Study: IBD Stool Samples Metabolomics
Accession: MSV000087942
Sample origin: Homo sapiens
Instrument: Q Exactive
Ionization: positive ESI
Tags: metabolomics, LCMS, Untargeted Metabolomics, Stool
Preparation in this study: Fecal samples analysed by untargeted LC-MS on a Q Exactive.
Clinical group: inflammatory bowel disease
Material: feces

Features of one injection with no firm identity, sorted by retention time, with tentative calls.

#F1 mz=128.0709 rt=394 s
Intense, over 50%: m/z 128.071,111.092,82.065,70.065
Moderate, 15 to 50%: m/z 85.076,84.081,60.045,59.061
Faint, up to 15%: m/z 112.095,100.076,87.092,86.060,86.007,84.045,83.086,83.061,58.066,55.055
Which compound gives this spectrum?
Ion formula C6H10NO2+; adduct and structure open. (p = 1.00).
Assigned peaks: 55.055 C4H7+ loss of C2H3NO2 | 58.066 C3H8N+ loss of C3H2O2 | 60.045 C2H6NO+ loss of C4H4O | 70.065 C4H8N+ loss of C2H2O2 | 82.065 C5H8N+ loss of CH2O2 | 84.045 C4H6NO+ loss of C2H4O | 84.081 C5H10N+ loss of CO2 | 86.060 C4H8NO+ loss of C2H2O | 100.076 C5H10NO+ loss of CO | 128.071 C6H10NO2+ precursor
Chance of each structure: N-Isobutyrylglycine, CC(C)C(=O)NCC(=O)O as [M+H-H2O]+ (0.11) | N-butyrylglycine, CCCC(=O)NCC(=O)O as [M+H-H2O]+ (0.04) | Baikiain, O=C(O)C1CC=CCN1 as [M+H]+ (0.03) | none of these (0.82)

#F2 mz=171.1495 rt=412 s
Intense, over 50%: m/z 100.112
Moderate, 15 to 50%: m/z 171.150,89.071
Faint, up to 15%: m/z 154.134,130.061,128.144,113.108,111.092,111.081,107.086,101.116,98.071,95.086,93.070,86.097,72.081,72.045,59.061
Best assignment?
Ion C9H19N2O+, likely [M+H]+ of C9H18N2O; structure open. (p = 0.90).
Assigned peaks: 59.061 C2H7N2+ loss of C7H12O | 72.045 C3H6NO+ loss of C6H13N | 72.081 C4H10N+ loss of C5H9NO | 86.097 C5H12N+ loss of C4H7NO | 89.071 C3H9N2O+ loss of C6H10 | 93.070 C7H9+ loss of C2H10N2O | 95.086 C7H11+ loss of C2H8N2O | 100.112 C6H14N+ loss of C3H5NO | 107.086 C8H11+ loss of CH8N2O | 111.081 C7H11O+ loss of C2H8N2 | 111.092 C6H11N2+ loss of C3H8O | 113.108 C6H13N2+ loss of C3H6O | 128.144 C8H18N+ loss of HNCO | 171.150 C9H19N2O+ precursor
Chance of each structure for C9H18N2O [M+H]+: 3-amino-N-cyclohexylpropanamide, NCCC(=O)NC1CCCCC1 (0.04) | 1-Cyclohexyl-3-ethylurea, CCNC(=O)NC1CCCCC1 (0.04) | 2-amino-N-cyclohexylpropanamide, CC(N)C(=O)NC1CCCCC1 (0.03) | none of these (0.89)

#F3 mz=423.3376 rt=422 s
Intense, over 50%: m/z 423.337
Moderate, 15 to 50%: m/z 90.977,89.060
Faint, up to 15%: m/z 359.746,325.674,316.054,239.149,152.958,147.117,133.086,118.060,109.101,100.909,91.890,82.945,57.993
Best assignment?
Fragments with one fitting formula: 147.117 C11H15+, 133.086 C6H13O3+, 109.101 C8H13+, 89.060 C4H9O2+. Commonly read as 133.086 (polyethylene glycol unit), 89.060 (polyethylene glycol unit), though other structures fit.

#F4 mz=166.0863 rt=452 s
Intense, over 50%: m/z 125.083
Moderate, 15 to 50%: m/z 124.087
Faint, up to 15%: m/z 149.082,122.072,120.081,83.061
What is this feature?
Ion formula probably C9H12NO2+. This spectrum alone may not be enough to confirm it.

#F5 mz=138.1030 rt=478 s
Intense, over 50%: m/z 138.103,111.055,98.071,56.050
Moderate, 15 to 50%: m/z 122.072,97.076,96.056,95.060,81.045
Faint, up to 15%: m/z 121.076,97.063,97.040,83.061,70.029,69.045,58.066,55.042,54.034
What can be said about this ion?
Ion formula C7H12N3+; adduct and structure open. (p = 0.96).
Assigned peaks: 54.034 C3H4N+ loss of C4H8N2 | 56.050 C3H6N+ loss of C4H6N2 | 58.066 C3H8N+ loss of C4H4N2 | 69.045 C3H5N2+ loss of C4H7N | 81.045 C4H5N2+ loss of C3H7N | 83.061 C4H7N2+ loss of C3H5N | 95.060 C5H7N2+ loss of C2H5N | 96.056 C4H6N3+ loss of C3H6 | 97.076 C5H9N2+ loss of C2H3N | 98.071 C4H8N3+ loss of C3H4 | 121.076 C7H9N2+ loss of NH3 | 122.072 C6H8N3+ loss of CH4 | 138.103 C7H12N3+ precursor

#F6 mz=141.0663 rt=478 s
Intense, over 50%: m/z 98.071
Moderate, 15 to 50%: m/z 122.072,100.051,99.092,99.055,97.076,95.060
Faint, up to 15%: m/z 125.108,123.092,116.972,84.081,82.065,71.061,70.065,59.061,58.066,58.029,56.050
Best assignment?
Ion C6H9N2O2+, likely [M+H]+ of C6H8N2O2; structure open.

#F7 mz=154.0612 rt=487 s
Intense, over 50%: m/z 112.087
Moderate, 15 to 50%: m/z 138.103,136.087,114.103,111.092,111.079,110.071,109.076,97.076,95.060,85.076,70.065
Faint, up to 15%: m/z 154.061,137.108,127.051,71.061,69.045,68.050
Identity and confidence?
Ion formula probably C6H8N3O2+. Much of the strong signal is not assigned to this ion.

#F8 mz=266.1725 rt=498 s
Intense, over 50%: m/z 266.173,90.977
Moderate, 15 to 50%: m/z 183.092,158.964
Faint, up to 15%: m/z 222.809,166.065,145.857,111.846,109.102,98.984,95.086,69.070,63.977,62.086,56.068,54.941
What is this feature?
Ion formula C13H25NNaO3+; adduct and structure open. Another ion of the same compound would help confirm this. Much of the strong signal is not assigned to this ion.
